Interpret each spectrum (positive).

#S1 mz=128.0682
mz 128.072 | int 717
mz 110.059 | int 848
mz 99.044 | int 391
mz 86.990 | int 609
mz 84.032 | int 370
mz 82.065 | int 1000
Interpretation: Ion formula probably C4H11NNaO2+. Eluted at 1.3 min.

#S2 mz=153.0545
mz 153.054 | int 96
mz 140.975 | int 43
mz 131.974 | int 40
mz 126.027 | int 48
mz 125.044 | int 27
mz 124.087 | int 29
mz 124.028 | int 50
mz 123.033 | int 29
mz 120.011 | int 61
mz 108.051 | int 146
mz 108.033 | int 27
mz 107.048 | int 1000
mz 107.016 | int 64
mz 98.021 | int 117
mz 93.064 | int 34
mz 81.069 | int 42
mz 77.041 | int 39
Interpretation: Likely formula C8H8O3 ([M+H]+, ion C8H9O3+). This scan alone may not settle the call. Eluted at 1.4 min.
Chance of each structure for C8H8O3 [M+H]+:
  4-hydroxyphenylacetic acid, O=C(O)Cc1ccc(O)cc1 (6%)
  Phenoxyacetic acid, O=C(O)COc1ccccc1 (5%)
  3-Hydroxyphenylacetic acid, O=C(O)Cc1cccc(O)c1 (4%)
  Mandelic acid, O=C(O)C(O)c1ccccc1 (3%)
  none of these (82%)
Assigned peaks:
  153.054 precursor
  107.048 C7H7O+ (loss of CH2O2)

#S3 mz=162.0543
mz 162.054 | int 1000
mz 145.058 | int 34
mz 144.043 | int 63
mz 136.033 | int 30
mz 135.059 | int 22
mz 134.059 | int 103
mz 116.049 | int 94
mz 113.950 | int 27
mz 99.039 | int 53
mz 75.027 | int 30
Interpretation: Likely formula C9H7NO2 ([M+H]+, ion C9H8NO2+). This scan alone may not settle the call. Eluted at 1.5 min.
Chance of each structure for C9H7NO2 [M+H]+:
  4,6-Dihydroxyquinoline, O=c1cc[nH]c2ccc(O)cc12 (7%)
  2-iminochromen-7-ol, N=c1ccc2ccc(O)cc2o1 (5%)
  1,6-dihydroquinoline-4,7-dione, O=C1C=c2[nH]ccc(=O)c2=CC1 (5%)
  2,8-Quinolinediol, O=c1ccc2cccc(O)c2[nH]1 (4%)
  Jineol, Oc1cnc2c(O)cccc2c1 (4%)
  none of these (75%)
Assigned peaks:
  162.054 precursor
  144.043 C9H6NO+ (loss of H2O)
  134.059 C8H8NO+ (loss of CO)
  116.049 C8H6N+ (loss of CH2O2)

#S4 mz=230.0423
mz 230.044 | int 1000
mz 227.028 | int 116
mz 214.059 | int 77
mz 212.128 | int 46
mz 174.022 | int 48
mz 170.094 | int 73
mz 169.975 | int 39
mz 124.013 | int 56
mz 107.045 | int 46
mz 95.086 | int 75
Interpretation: Ion formula C10H9NNaO4+; adduct and structure open. This ion alone may not settle the call. Eluted at 1.5 min.

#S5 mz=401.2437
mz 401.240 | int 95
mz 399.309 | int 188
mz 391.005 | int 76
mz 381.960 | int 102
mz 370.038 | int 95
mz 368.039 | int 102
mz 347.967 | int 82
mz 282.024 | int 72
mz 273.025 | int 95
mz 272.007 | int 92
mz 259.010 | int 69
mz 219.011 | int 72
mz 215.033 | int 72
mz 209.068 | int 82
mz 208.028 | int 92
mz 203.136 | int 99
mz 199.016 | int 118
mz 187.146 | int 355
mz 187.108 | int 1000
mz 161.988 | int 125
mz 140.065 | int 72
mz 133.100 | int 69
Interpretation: Ion formula probably C23H33N2O4+. Eluted at 1.5 min.
Assigned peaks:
  401.240 precursor
  215.033 C12H7O4+
  187.108 C8H15N2O3+

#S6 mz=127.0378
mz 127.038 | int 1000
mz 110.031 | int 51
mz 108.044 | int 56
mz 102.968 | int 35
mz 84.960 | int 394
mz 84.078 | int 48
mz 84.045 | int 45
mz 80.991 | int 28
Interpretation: Likely inorganic or metal-containing ion. This scan alone may not settle the call. Eluted at 1.6 min.

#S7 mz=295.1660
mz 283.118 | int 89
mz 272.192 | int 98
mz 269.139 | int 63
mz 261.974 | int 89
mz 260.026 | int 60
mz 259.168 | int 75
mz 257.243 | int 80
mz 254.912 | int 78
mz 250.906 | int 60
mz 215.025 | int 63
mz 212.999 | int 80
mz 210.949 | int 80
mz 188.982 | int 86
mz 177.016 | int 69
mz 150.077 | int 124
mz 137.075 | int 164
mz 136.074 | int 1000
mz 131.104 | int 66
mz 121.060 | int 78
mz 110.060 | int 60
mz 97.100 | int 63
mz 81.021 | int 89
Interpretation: Low-mass fragments fit 97.100 C7H13+. Candidate ion formulas, none certain: C15H23N2O4+ (score 0.49, explains 34%). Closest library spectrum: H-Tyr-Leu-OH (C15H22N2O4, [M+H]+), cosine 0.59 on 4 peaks; too weak to name it. Eluted at 1.8 min.

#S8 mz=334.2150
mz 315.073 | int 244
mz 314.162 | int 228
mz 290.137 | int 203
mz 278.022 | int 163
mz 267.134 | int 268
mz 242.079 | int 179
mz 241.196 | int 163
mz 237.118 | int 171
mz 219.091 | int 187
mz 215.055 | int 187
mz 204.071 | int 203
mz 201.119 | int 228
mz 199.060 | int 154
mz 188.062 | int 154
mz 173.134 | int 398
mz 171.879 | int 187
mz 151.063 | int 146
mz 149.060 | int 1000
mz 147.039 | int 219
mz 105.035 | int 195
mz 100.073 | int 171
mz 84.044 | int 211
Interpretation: Ion formula probably C18H28N3O3+. This scan alone may not settle the call. Much of the strong signal is not assigned to this ion. Eluted at 2.1 min.

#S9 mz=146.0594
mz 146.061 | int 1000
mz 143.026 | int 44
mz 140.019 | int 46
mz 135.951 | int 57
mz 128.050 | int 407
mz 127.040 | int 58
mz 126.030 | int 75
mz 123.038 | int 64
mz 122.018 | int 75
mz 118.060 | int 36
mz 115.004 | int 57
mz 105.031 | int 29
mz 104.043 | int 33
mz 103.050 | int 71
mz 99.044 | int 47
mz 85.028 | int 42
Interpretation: Ion formula probably C9H8NO+. May be an in-source fragment. Eluted at 2.1 min.

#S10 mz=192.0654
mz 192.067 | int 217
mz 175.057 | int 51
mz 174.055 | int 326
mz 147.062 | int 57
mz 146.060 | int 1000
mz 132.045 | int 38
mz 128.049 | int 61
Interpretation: [M+H]+ of C10H9NO3, probably (2-oxo-2,3-dihydro-1H-indol-3-yl)acetic acid, O=C(O)CC1C(O)=Nc2ccccc21. Likely class: Indoles and derivatives. Eluted at 2.2 min.
Chance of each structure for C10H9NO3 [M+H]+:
  (2-oxo-2,3-dihydro-1H-indol-3-yl)acetic acid, O=C(O)CC1C(O)=Nc2ccccc21 (78%)
  4-hydroxy-1,2-dihydroquinoline-2-carboxylic acid, O=C(O)C1C=C(O)c2ccccc2N1 (3%)
  none of these (19%)
Assigned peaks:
  192.067 precursor
  174.055 C10H8NO2+ (loss of H2O)
  146.060 C9H8NO+ (loss of CH2O2)
  128.049 C9H6N+ (loss of CH2O2 + H2O)

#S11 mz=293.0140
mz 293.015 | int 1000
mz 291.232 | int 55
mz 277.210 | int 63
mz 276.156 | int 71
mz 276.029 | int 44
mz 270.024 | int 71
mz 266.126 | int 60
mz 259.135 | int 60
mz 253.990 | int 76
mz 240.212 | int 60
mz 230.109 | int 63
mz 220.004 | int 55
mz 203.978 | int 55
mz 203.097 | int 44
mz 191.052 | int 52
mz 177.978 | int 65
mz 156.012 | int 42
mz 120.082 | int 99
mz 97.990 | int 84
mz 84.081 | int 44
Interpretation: Ion formula probably C9H10N4NaO2S2+. This scan alone may not settle the call. Eluted at 2.2 min.

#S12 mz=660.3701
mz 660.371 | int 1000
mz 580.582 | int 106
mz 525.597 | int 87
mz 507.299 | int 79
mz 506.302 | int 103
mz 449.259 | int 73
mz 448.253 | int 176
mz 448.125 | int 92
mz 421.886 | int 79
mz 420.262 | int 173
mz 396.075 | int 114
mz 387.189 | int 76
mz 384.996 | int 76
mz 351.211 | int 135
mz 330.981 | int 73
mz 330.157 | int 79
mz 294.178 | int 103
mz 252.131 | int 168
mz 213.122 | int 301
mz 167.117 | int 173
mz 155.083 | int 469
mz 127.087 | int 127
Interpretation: Likely formula C32H49N7O8 ([M+H]+, ion C32H50N7O8+). This scan alone may not settle the call. Eluted at 2.2 min.
Chance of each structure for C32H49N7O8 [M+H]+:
  CC(C)C(NC(=O)C1CCCN1C(=O)C1CCCN1C(=O)C1CCCN1C(=O)CN)C(=O)N1CCCC1C(=O)N1CCCC1C(=O)O (in silico) (12%)
  none of these (88%)
Assigned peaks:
  660.371 precursor
  506.302 C30H40N3O4+
  448.125 C17H18N7O8+
  294.178 C10H24N5O5+
  252.131 C7H18N5O5+
  213.122 C10H17N2O3+
  167.117 C9H15N2O+
  155.083 C7H11N2O2+
  127.087 C6H11N2O+

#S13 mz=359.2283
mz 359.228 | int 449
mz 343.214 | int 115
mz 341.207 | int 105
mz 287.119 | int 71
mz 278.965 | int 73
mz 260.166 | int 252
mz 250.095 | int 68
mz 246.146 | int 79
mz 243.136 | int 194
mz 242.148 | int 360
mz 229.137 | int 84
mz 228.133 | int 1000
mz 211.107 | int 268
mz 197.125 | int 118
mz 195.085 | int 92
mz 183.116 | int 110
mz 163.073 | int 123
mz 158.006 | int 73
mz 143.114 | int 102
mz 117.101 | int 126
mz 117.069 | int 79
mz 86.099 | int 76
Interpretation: Ion formula probably C16H31N4O5+. Eluted at 2.2 min.
Chance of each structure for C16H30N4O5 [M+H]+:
  Val-Gln-Ile, CCC(C)C(NC(=O)C(CCC(N)=O)NC(=O)C(N)C(C)C)C(=O)O (15%)
  Val-Gln-Leu, CC(C)CC(NC(=O)C(CCC(N)=O)NC(=O)C(N)C(C)C)C(=O)O (11%)
  Leu-Asn-Ile, CCC(C)C(NC(=O)C(CC(N)=O)NC(=O)C(N)CC(C)C)C(=O)O (5%)
  Ile-Gln-Val, CCC(C)C(N)C(=O)NC(CCC(N)=O)C(=O)NC(C(=O)O)C(C)C (4%)
  none of these (65%)
Assigned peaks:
  359.228 precursor
  246.146 C10H20N3O4+
  228.133 C10H18N3O3+
  211.107 C10H15N2O3+
  197.125 C5H17N4O4+
  183.116 C14H15+
  117.069 C9H9+

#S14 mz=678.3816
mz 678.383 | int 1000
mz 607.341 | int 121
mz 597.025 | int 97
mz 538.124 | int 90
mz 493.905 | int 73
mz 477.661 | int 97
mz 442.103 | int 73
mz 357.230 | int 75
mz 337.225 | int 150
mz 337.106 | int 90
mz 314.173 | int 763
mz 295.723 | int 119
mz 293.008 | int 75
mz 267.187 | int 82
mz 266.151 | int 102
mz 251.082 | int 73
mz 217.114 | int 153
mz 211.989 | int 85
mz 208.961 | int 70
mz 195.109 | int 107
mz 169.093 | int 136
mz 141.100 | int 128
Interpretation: Likely formula C32H51N7O9 ([M+H]+, ion C32H52N7O9+). This scan alone may not settle the call. Eluted at 2.3 min.
Chance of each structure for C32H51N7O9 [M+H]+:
  CC(N)C(=O)N1CCCC1C(=O)N1CCCC1C(=O)NC(C(=O)N1CCCC1C(=O)N1CCCC1C(=O)NC(C(=O)O)C(C)O)C(C)C (in silico) (16%)
  none of these (84%)
Assigned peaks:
  678.383 precursor
  607.341 C29H47N6O8+ (loss of C3H5NO)
  267.187 C18H23N2+
  251.082 C15H11N2O2+
  195.109 C5H15N4O4+

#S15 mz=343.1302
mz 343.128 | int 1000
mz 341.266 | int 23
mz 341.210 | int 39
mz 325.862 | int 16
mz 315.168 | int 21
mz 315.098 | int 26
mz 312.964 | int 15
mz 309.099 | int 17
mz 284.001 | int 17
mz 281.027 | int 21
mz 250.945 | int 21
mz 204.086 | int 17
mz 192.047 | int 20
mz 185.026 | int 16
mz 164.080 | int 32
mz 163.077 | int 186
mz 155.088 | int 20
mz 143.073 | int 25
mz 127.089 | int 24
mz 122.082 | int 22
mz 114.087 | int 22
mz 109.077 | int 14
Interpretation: Ion formula probably C18H19N2O5+. This scan alone may not settle the call. Eluted at 2.3 min.
Assigned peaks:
  343.128 precursor
  315.098 C16H15N2O5+ (loss of C2H4)
  204.086 C8H14NO5+
  163.077 C10H11O2+
  122.082 C4H12NO3+
  109.077 C6H9N2+

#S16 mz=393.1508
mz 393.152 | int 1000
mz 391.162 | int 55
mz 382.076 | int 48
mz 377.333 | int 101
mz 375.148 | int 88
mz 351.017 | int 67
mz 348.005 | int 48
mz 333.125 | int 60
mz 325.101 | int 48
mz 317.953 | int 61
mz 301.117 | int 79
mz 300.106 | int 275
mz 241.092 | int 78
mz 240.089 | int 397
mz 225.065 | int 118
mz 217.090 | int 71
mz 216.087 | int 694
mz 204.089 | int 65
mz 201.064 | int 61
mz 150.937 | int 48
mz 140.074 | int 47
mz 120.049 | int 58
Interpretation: Ion formula probably C16H21N6O6+. This scan alone may not settle the call. Eluted at 2.3 min.
Chance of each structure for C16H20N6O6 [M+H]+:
  COC(=O)NC(C(=O)OC)C(O)Cc1c(C)nc2n(C)c3nc[nH]c3c(=O)n12 (31%)
  none of these (69%)
Assigned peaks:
  393.152 precursor
  240.089 C12H10N5O+
  225.065 C13H9N2O2+
  204.089 C9H10N5O+

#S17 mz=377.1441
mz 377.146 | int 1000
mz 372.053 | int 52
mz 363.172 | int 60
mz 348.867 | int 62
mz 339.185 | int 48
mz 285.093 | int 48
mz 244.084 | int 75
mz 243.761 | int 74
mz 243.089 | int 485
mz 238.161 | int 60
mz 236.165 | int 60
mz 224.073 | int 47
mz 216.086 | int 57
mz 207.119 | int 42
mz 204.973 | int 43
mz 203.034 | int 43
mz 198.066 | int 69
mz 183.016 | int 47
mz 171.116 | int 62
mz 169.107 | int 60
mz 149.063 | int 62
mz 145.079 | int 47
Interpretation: Tentatively Riboflavin, Cc1cc2nc3c(=O)[nH]c(=O)nc-3n(CC(O)C(O)C(O)CO)c2cc1C (C17H20N4O6, [M+H]+). Eluted at 2.3 min.
Chance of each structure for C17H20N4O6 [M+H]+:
  Riboflavin, Cc1cc2nc3c(=O)[nH]c(=O)nc-3n(CC(O)C(O)C(O)CO)c2cc1C (56%)
  none of these (44%)
Assigned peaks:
  377.146 precursor
  198.066 C11H8N3O+
  183.016 C5H3N4O4+
  171.116 C13H15+

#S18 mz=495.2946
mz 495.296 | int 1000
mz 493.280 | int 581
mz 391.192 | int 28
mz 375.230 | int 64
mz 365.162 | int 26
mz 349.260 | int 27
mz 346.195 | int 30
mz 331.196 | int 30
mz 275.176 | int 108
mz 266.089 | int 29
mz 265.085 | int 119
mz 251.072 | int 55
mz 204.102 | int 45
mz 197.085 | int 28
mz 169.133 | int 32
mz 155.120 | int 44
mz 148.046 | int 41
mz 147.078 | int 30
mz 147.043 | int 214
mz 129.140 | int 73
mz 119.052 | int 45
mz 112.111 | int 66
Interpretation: Ion formula probably C28H39N4O4+. This scan alone may not settle the call. Eluted at 2.4 min.

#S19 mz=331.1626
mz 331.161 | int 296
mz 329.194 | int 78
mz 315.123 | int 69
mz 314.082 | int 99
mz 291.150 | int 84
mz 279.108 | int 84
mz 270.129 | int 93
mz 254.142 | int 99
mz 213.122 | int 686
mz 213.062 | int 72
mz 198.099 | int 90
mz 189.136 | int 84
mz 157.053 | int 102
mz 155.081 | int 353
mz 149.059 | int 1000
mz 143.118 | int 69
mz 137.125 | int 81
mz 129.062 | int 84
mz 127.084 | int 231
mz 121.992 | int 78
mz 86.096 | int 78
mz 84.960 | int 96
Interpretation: Ion formula probably C16H24N2NaO4+. Eluted at 2.4 min.
Assigned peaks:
  331.161 precursor
  189.136 C10H18N2Na+
  155.081 C7H11N2O2+
  149.059 C9H9O2+
  143.118 C7H15N2O+
  127.084 C4H12N2NaO+
  86.096 C5H12N+

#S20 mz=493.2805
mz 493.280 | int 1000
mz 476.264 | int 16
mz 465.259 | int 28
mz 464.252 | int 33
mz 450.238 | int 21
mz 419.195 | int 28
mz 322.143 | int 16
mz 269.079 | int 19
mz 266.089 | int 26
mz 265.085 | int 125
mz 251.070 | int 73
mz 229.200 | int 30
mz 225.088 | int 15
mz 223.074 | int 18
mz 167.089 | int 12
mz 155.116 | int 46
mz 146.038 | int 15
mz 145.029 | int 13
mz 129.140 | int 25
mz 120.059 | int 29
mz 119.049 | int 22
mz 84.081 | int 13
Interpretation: [M+H]+ of C28H36N4O4; a weak lead is O=C1CC2NCCCNCCCCN(CCCN1)C(=O)C1c3c(cccc32)OC1c1ccc(O)cc1 or something close to it. Eluted at 2.5 min.
Chance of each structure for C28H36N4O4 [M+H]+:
  O=C1C2c3cc(ccc3OC2c2ccc(O)cc2)C2CC(O)=NCCCN1CCCCNCCCN2 (27%)
  O=C1CC2NCCCNCCCCN(CCCN1)C(=O)C=Cc1ccc(O)c(c1)Oc1ccc2cc1 (15%)
  O=C1CC2NCCCNCCCCN(CCCN1)C(=O)C1c3c(cccc32)OC1c1ccc(O)cc1 (14%)
  none of these (44%)
Assigned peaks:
  464.252 C27H34N3O4+ (loss of CH3N)
  450.238 C26H32N3O4+ (loss of C2H5N)
  419.195 C25H27N2O4+ (loss of C3H10N2)
  322.143 C20H20NO3+
  265.085 C17H13O3+
  251.070 C16H11O3+
  225.088 C10H13N2O4+
  145.029 C9H5O2+
  119.049 C8H7O+
  84.081 C5H10N+

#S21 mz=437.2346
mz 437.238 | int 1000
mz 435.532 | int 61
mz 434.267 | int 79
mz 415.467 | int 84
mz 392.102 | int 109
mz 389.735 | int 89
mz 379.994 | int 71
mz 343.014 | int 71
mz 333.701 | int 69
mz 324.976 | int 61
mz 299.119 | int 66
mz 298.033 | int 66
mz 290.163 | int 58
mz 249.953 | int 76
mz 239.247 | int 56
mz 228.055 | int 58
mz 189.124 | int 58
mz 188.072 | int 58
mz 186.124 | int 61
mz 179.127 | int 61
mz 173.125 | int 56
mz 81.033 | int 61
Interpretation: Ion formula probably C18H38NaO10+. This ion alone may not settle the call. Eluted at 2.5 min.

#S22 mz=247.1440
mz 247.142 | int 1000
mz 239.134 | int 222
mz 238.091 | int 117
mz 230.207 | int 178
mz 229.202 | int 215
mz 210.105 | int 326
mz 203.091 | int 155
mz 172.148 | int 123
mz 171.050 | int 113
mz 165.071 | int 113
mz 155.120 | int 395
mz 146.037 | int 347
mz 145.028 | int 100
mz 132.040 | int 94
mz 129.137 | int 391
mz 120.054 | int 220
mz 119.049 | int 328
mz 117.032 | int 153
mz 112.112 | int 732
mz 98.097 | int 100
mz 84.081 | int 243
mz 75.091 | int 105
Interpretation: Ion formula probably C14H19N2O2+. This scan alone may not settle the call. Eluted at 2.5 min.

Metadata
Organism: Homo sapiens
Mass spectrometer: impact
Material: feces
Time: day 2
Method: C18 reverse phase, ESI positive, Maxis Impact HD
Clinical group: healthy
Extract: ethanol-water (9:1)
Title: Malawi Legume Study
